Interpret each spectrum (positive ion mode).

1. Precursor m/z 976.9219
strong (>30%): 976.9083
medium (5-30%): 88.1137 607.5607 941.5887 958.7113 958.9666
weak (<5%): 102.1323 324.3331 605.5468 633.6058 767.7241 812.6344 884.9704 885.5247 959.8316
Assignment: Best ion formula, uncertain: C62H122NO6+. A better scan would help confirm this. Eluted at 11.2 min.

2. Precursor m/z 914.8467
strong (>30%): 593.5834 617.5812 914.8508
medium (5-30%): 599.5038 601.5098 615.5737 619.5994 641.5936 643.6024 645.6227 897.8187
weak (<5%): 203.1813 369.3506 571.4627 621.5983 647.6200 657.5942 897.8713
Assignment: Best ion formula, uncertain: C59H112NO5+. Likely class: Glycerolipids. Eluted at 11.2 min.
Annotated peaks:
  m/z 914.8508 C59H112NO5+ (precursor)
  m/z 645.6227 C43H81O3+
  m/z 643.6024 C43H79O3+
  m/z 619.5994 C41H79O3+
  m/z 615.5737 C41H75O3+
  m/z 601.5098 C38H67NO4+•
  m/z 593.5834 C39H77O3+
  m/z 369.3506 C27H45+

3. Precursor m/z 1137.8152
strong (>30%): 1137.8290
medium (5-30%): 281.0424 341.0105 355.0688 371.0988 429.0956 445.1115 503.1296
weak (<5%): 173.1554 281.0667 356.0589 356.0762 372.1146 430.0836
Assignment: Reads as siloxane background ion. A better scan would help confirm this. Eluted at 10.7 min.

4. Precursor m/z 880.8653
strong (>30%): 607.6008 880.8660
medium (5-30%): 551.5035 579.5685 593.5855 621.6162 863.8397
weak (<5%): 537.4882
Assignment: Likely formula C56H110O5 ([M+NH4]+, ion C56H114NO5+). Likely class: Glycerolipids. Eluted at 11.7 min.
Annotated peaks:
  m/z 880.8660 C56H114NO5+ (precursor)
  m/z 863.8397 C56H111O5+ loss of NH3
  m/z 621.6162 C41H81O3+
  m/z 607.6008 C40H79O3+
  m/z 593.5855 C39H77O3+
  m/z 579.5685 C38H75O3+

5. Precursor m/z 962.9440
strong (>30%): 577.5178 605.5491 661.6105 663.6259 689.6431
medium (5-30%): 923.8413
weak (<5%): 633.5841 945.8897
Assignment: Best ion formula, uncertain: C62H124NO5+. Eluted at 11.6 min.

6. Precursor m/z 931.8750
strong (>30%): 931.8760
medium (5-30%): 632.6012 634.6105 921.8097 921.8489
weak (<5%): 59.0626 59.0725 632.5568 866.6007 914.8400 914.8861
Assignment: Ion formula C59H115N2O5+; adduct and structure open. Another ion of the same compound would help confirm this. Eluted at 11.4 min.

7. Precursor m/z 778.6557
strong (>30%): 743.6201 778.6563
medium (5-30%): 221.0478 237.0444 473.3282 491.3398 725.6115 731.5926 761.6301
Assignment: Neutral losses: NH3 to 761.6301, H2O + NH3 to 743.6201. Eluted at 12.1 min.

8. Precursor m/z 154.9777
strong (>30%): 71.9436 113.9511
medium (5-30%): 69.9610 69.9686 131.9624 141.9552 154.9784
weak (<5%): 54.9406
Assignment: Reads as inorganic or metal-containing ion. Eluted at 11.2 min.

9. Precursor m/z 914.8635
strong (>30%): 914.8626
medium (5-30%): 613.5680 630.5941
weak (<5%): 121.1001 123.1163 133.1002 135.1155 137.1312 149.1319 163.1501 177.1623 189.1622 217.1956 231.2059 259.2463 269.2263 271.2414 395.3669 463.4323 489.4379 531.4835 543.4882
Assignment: Best ion formula, uncertain: C63H112NO2+. Eluted at 11.8 min.
Annotated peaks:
  m/z 914.8626 C63H112NO2+ (precursor)
  m/z 630.5941 C45H76N+
  m/z 613.5680 C45H73+
  m/z 463.4323 C34H55+
  m/z 395.3669 C29H47+
  m/z 271.2414 C20H31+
  m/z 269.2263 C20H29+
  m/z 217.1956 C16H25+
  m/z 149.1319 C11H17+
  m/z 123.1163 C9H15+

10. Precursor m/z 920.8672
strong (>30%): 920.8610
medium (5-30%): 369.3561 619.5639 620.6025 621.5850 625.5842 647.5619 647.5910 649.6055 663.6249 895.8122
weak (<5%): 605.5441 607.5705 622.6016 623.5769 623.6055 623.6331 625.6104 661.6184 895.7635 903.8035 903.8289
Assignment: Ion formula C58H114NO6+; adduct and structure open. A better scan would help confirm this. Eluted at 11.3 min.

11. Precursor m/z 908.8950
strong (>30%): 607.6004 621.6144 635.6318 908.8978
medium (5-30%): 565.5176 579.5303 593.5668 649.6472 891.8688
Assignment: Likely formula C58H114O5 ([M+NH4]+, ion C58H118NO5+). Likely class: Glycerolipids. Eluted at 12.0 min.
Annotated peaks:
  m/z 908.8978 C58H118NO5+ (precursor)
  m/z 891.8688 C58H115O5+ loss of NH3
  m/z 649.6472 C43H85O3+
  m/z 635.6318 C42H83O3+
  m/z 607.6004 C40H79O3+

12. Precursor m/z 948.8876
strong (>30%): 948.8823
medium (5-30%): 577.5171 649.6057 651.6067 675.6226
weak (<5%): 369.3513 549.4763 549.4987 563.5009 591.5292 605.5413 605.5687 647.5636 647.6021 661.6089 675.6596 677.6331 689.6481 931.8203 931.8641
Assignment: Neutral losses: NH3 to 931.8641. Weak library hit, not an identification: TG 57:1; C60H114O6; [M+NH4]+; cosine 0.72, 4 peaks. Eluted at 11.5 min.

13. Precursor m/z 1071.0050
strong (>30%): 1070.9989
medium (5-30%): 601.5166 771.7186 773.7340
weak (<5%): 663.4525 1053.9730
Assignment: Likely formula C69H128O6 ([M+NH4]+, ion C69H132NO6+). Likely class: Glycerolipids. Eluted at 12.4 min.
Annotated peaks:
  m/z 1070.9989 C69H132NO6+ (precursor)
  m/z 1053.9730 C69H129O6+ loss of NH3
  m/z 773.7340 C51H97O4+
  m/z 771.7186 C51H95O4+
  m/z 601.5166 C39H69O4+

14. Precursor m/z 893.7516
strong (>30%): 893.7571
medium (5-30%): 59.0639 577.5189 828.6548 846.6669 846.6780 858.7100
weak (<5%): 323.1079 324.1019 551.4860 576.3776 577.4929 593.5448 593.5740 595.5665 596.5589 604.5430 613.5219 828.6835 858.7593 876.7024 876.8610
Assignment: Best ion formula, uncertain: C56H102NaO6+. A better scan would help confirm this. Eluted at 10.6 min.

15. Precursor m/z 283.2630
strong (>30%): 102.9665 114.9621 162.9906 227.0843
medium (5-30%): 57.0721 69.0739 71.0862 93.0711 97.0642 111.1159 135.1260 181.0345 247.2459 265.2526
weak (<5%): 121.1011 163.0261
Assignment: Small ions: 111.1159 C8H15+, 71.0862 C5H11+. Eluted at 11.2 min.

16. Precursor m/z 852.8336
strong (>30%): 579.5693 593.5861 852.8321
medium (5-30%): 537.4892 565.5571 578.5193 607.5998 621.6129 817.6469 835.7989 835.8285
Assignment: Best ion formula, uncertain: C54H110NO5+. Eluted at 11.4 min.
Annotated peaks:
  m/z 852.8321 C54H110NO5+ (precursor)
  m/z 607.5998 C40H79O3+
  m/z 593.5861 C39H77O3+
  m/z 579.5693 C38H75O3+
  m/z 565.5571 C37H73O3+

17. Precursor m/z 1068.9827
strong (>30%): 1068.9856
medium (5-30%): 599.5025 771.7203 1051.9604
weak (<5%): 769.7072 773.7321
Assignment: Likely formula C69H126O6 ([M+NH4]+, ion C69H130NO6+). Likely class: Glycerolipids. Eluted at 12.1 min.
Annotated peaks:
  m/z 1068.9856 C69H130NO6+ (precursor)
  m/z 1051.9604 C69H127O6+ loss of NH3
  m/z 771.7203 C51H95O4+
  m/z 769.7072 C51H93O4+
  m/z 599.5025 C39H67O4+

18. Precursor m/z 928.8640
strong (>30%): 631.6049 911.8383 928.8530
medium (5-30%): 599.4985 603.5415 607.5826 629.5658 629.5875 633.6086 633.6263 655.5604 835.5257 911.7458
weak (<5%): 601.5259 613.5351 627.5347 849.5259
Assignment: Best ion formula, uncertain: C60H114NO5+. Eluted at 11.3 min.
Annotated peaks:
  m/z 911.8383 C60H111O5+ loss of NH3
  m/z 631.6049 C42H79O3+
  m/z 629.5875 C42H77O3+

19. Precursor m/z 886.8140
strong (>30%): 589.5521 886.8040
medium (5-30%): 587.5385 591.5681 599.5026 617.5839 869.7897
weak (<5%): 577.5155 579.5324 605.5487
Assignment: Neutral losses: NH3 to 869.7897. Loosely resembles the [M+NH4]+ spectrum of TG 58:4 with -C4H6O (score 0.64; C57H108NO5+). Eluted at 10.9 min.

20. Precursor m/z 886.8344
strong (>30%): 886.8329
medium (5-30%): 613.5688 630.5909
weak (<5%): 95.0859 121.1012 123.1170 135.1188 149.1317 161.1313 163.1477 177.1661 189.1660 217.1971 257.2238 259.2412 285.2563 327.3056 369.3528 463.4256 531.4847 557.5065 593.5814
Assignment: Small ions: 163.1477 C12H19+, 123.1170 C9H15+, 121.1012 C9H13+, 95.0859 C7H11+. Eluted at 11.5 min.

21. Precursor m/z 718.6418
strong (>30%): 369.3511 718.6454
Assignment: A weak lead: CE 22:4, C49H80O2, [M+NH4]+. Eluted at 10.9 min.
Annotated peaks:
  m/z 718.6454 C49H84NO2+ (precursor)
  m/z 369.3511 C27H45+

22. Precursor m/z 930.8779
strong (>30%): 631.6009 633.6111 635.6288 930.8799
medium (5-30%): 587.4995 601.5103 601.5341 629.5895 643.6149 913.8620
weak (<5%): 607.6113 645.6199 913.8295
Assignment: Best ion formula, uncertain: C60H116NO5+. Another ion of the same compound would help confirm this. Eluted at 11.5 min.

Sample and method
Sample: run type: pooled QC
Project: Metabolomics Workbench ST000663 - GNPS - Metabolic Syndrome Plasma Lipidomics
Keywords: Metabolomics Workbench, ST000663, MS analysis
